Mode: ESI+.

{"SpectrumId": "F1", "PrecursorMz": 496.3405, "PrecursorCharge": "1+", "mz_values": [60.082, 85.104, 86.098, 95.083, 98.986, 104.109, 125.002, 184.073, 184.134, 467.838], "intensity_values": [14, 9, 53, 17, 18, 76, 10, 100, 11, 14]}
Composition C24H51NO7P+; not identified further. A better scan would help confirm this. Some main peaks are unassigned, so the spectrum may be mixed. RT 1.8 min.

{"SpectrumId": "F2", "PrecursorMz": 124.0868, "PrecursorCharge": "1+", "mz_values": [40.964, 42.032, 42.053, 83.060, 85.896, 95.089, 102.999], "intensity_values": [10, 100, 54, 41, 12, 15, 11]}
Best ion formula, uncertain: C6H10N3+. Some main peaks are unassigned, so the spectrum may be mixed. RT 1.8 min.

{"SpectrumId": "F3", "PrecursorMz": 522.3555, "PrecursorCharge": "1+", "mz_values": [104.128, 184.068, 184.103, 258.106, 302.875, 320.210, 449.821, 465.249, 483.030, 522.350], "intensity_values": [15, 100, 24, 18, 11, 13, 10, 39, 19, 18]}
Best ion formula, uncertain: C26H53NO7P+. Some main peaks are unassigned, so the spectrum may be mixed. RT 2.0 min.

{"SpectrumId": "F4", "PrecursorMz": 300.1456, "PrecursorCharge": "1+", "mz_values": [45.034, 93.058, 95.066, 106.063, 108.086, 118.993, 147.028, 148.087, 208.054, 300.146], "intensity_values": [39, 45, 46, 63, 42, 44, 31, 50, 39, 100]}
No formula scored well. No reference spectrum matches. RT 2.0 min.

{"SpectrumId": "F5", "PrecursorMz": 124.0868, "mz_values": [42.033, 42.058, 42.068, 85.944], "intensity_values": [100, 14, 11, 5], "annotation": ["C2H4N+ (loss of C4H6N2)", "", "", ""]}
C6H10N3+; most likely C6H9N3 as [M+H]+. No structure assigned. (p = 0.71). RT 2.1 min.
Structure candidates for C6H9N3 [M+H]+, most likely first: benzene-1,3,5-triamine, Nc1cc(N)cc(N)c1 0.34 | none of these 0.66

{"SpectrumId": "F6", "PrecursorMz": 124.0868, "PrecursorCharge": "1+", "mz_values": [41.922, 42.034, 42.067, 49.978, 53.036, 76.009, 83.056, 91.126], "intensity_values": [21, 100, 14, 12, 27, 10, 12, 13], "annotation": ["", "C2H4N+ (loss of C4H6N2)", "", "", "", "", "", ""]}
[M+H]+ of C6H9N3; best candidate, uncertain: 3,3'-Iminobispropanenitrile, N#CCCNCCC#N. Class: Organonitrogen compounds. (p = 0.65). RT 2.3 min.
Structure candidates for C6H9N3 [M+H]+, most likely first: 3,3'-Iminobispropanenitrile, N#CCCNCCC#N 0.65 | none of these 0.35

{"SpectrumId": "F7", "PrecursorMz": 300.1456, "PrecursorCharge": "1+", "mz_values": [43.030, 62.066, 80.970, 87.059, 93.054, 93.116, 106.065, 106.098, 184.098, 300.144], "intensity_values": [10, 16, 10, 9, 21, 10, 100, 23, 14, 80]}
No formula scored well. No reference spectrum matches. RT 2.3 min.

{"SpectrumId": "F8", "PrecursorMz": 124.0868, "mz_values": [42.034, 60.039, 67.037, 72.103, 76.012, 80.050, 83.059, 83.074, 115.982, 119.950], "intensity_values": [100, 8, 10, 7, 9, 42, 16, 8, 8, 6], "annotation": ["C2H4N+ (loss of C4H6N2)", "", "", "", "", "C5H6N+ (loss of CH4N2)", "C4H7N2+ (loss of C2H3N)", "", "", ""]}
C6H10N3+; most likely C6H9N3 as [M+H]+. No structure assigned. A better scan would help confirm this. (p = 0.78). RT 2.5 min.
Structure candidates for C6H9N3 [M+H]+, most likely first: 2,4,6-trimethyl-1,3,5-triazine, Cc1nc(C)nc(C)n1 0.31 | none of these 0.69

{"SpectrumId": "F9", "PrecursorMz": 124.0868, "mz_values": [41.038, 42.034, 42.058, 65.894, 76.984, 83.061], "intensity_values": [11, 100, 13, 9, 15, 22], "annotation": ["C3H5+ (loss of C3H5N3)", "C2H4N+ (loss of C4H6N2)", "", "", "", ""]}
C6H10N3+; most likely C6H9N3 as [M+H]+. No structure assigned. A better scan would help confirm this. (p = 0.78). RT 2.7 min.
Structure candidates for C6H9N3 [M+H]+, most likely first: 3,3'-Iminobispropanenitrile, N#CCCNCCC#N 0.37 | 2,5-dimethylpyrimidin-4-amine, Cc1ncc(C)c(N)n1 0.18 | none of these 0.45

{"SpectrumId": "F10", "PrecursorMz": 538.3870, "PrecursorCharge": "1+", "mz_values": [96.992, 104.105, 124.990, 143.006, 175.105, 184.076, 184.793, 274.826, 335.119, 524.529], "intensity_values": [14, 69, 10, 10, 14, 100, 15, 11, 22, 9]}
Probably LPC 19:0, C27H56NO7P, as [M+H]+. Some main peaks are unassigned, so the spectrum may be mixed. RT 2.7 min.

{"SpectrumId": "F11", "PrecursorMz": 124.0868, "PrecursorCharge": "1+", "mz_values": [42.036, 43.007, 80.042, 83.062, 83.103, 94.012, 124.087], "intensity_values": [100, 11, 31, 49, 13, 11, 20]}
Best ion formula, uncertain: C6H10N3+. Some main peaks are unassigned, so the spectrum may be mixed. RT 3.1 min.

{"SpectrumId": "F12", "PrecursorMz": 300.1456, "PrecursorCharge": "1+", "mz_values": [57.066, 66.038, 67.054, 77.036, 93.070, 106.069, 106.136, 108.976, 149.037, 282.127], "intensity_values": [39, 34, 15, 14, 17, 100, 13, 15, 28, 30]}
No formula scored well. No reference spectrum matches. RT 3.1 min.

{"SpectrumId": "F13", "PrecursorMz": 124.0868, "PrecursorCharge": "1+", "mz_values": [42.035, 42.053, 56.050, 56.069, 83.060], "intensity_values": [100, 18, 14, 10, 10], "annotation": ["C2H4N+ (loss of C4H6N2)", "", "C3H6N+ (loss of C3H4N2)", "", "C4H7N2+ (loss of C2H3N)"]}
Likely 3,3'-Iminobispropanenitrile, N#CCCNCCC#N (C6H9N3, [M+H]+). (p = 0.90). RT 3.4 min.
Structure candidates for C6H9N3 [M+H]+, most likely first: 3,3'-Iminobispropanenitrile, N#CCCNCCC#N 0.90 | none of these 0.10

{"SpectrumId": "F14", "PrecursorMz": 338.3416, "PrecursorCharge": "1+", "mz_values": [42.037, 55.053, 55.071, 57.069, 60.044, 69.069, 102.090, 130.119, 200.210, 256.264], "intensity_values": [13, 14, 10, 12, 14, 12, 17, 17, 11, 100], "annotation": ["", "C4H7+", "", "", "C2H6NO+", "C5H9+", "", "", "", "C16H34NO+ (loss of C6H10)"]}
C22H44NO+; most likely C22H43NO as [M+H]+. No structure assigned. (p = 0.78). RT 3.5 min.

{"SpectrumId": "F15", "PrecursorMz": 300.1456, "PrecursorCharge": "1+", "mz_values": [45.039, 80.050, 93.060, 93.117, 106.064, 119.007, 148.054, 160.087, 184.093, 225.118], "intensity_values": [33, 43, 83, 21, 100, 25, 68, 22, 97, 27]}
No formula scored well. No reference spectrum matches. RT 3.5 min.

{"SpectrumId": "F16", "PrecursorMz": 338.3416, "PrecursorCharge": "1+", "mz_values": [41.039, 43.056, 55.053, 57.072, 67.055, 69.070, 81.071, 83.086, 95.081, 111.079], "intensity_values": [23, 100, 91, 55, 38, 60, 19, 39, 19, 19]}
Best ion formula, uncertain: C22H44NO+. A better scan would help confirm this. RT 3.7 min.

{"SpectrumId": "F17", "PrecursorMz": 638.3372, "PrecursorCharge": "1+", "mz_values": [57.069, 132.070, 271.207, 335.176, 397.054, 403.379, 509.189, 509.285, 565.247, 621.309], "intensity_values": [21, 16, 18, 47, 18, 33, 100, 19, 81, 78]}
Neutral losses: NH3 to 621.309. No formula scored well. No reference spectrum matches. RT 3.7 min.

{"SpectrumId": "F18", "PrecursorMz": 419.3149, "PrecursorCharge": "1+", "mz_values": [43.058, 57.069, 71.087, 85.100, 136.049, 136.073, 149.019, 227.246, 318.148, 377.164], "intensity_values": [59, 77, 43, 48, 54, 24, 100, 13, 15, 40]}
Best ion formula, uncertain: C26H43O4+. Some main peaks are unassigned, so the spectrum may be mixed. RT 3.7 min.

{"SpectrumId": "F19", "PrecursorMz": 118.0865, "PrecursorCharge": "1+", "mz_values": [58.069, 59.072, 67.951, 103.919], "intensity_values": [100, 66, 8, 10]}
Composition C5H12NO2+; not identified further. Some main peaks are unassigned, so the spectrum may be mixed. RT 3.8 min.

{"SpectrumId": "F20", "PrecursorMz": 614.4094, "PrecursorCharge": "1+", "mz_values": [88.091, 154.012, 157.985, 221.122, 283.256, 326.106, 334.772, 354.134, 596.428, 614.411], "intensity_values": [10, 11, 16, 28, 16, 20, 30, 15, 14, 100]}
No formula scored well. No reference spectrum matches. RT 4.2 min.

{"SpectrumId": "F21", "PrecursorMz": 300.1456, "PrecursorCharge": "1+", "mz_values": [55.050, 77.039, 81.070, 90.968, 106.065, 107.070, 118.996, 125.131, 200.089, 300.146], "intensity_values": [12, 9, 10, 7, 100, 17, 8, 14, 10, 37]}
No formula scored well. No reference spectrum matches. RT 4.3 min.

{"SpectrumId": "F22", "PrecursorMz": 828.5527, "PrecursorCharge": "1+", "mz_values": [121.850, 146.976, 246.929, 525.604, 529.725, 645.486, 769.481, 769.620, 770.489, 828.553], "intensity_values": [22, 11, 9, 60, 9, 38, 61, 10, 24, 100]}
Best ion formula, uncertain: C46H80NNaO8P+. RT 4.6 min.

{"SpectrumId": "F23", "PrecursorMz": 804.5516, "PrecursorCharge": "1+", "mz_values": [86.096, 146.980, 478.338, 621.482, 745.476, 745.993, 746.482, 804.550], "intensity_values": [7, 8, 2, 48, 47, 2, 3, 100], "annotation": ["C5H12N+", "C2H5NaO4P+", "", "", "C41H71NaO8P+ (loss of C3H9N)", "", "", "C44H80NNaO8P+ precursor"]}
C44H80NNaO8P+; most likely C44H80NO8P as [M+Na]+. No structure assigned. Class: Glycerophospholipids. (p = 0.70). RT 4.9 min.

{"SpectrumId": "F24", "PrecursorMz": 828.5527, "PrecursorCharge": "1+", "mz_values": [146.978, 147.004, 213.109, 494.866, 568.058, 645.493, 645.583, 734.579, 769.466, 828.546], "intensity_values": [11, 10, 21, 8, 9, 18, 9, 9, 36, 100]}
Best ion formula, uncertain: C46H80NNaO8P+. RT 4.9 min.

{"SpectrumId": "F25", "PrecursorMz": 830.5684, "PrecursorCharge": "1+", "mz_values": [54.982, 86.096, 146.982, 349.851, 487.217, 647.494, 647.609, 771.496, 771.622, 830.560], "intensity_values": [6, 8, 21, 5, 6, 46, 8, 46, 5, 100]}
Best ion formula, uncertain: C46H82NNaO8P+. RT 5.1 min.

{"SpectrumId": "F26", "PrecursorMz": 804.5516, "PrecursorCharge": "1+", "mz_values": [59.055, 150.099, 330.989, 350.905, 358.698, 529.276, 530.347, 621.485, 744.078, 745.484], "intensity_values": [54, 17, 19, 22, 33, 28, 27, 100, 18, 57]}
Probably PC O-36:5;O, C44H80NO8P, as [M+Na]+. RT 5.2 min.

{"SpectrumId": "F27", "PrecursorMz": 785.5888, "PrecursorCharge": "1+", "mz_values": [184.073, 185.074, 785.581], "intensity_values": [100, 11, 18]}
A weak lead: PC 36:3, C44H82NO8P, [M+H]+. The selected precursor is its M+1 isotope peak. (p = 0.53). RT 5.2 min.

{"SpectrumId": "F28", "PrecursorMz": 830.5684, "PrecursorCharge": "1+", "mz_values": [91.053, 118.061, 646.464, 646.550, 646.610, 647.489, 770.522, 771.491, 772.552, 830.580], "intensity_values": [24, 18, 17, 26, 17, 60, 25, 73, 17, 100], "annotation": ["C7H7+", "C6H9NNa+", "", "", "", "", "C44H76NaO7P+•", "C43H73NaO8P+ (loss of C3H9N)", "", ""]}
Best ion formula, uncertain: C46H82NNaO8P+. Class: Glycerophospholipids. (p = 0.59). RT 5.3 min.

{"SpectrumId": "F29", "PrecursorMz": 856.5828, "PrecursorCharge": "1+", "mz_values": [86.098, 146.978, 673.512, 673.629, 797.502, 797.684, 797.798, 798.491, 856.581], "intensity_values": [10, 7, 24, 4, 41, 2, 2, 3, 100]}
Best ion formula, uncertain: C48H84NNaO8P+. A better scan would help confirm this. RT 5.4 min.

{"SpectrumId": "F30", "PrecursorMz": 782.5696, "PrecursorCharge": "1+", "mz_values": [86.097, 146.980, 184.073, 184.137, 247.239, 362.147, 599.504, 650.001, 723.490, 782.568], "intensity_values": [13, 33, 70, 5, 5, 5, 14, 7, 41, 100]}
Best ion formula, uncertain: C44H81NO8P+. A better scan would help confirm this. RT 5.5 min.

{"SpectrumId": "F31", "PrecursorMz": 832.5854, "PrecursorCharge": "1+", "mz_values": [86.095, 146.979, 627.535, 649.513, 649.640, 650.522, 773.505, 773.691, 774.497, 832.584], "intensity_values": [8, 9, 4, 30, 4, 3, 55, 3, 3, 100], "annotation": ["C5H12N+", "", "C41H71O4+", "", "", "C37H74NNaO4P+ (loss of C9H10O4)", "C43H75NaO8P+ (loss of C3H9N)", "", "", "C46H84NNaO8P+ precursor"]}
Best ion formula, uncertain: C46H84NNaO8P+. A better scan would help confirm this. (p = 0.71). RT 5.5 min.

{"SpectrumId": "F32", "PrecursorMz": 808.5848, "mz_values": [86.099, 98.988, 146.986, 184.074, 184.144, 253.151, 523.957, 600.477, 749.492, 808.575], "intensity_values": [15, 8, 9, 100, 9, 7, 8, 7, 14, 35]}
Best ion formula, uncertain: C46H83NO8P+. RT 5.6 min.

{"SpectrumId": "F33", "PrecursorMz": 579.5355, "PrecursorCharge": "1+", "mz_values": [57.069, 69.070, 89.059, 95.085, 97.098, 111.881, 123.118, 209.001, 253.252, 579.535], "intensity_values": [100, 33, 15, 13, 15, 15, 28, 14, 44, 67], "annotation": ["C4H9+", "C5H9+", "", "C7H11+", "", "", "", "", "C17H33O+", "C37H71O4+ precursor"]}
Best ion formula, uncertain: C37H71O4+. Class: Glycerolipids. (p = 0.88). RT 5.6 min.

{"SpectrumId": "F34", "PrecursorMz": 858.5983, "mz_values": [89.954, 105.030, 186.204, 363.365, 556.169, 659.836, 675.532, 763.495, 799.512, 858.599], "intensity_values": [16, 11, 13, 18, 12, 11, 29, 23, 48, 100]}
Best ion formula, uncertain: C48H86NNaO8P+. RT 5.6 min.

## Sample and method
Species: Rattus norvegicus
Material: plasma
Method: lipidomics CSH MS/MS positive
Treatment: whole grain waxy flour control
Group: pooled sample per diet group
Dataset: Metabolomics Workbench ST000343 - GNPS - Modification of metabolites by gut microbiota in response to diet
Tags: Metabolomics Workbench, ST000343, Case-Control (3 groups)
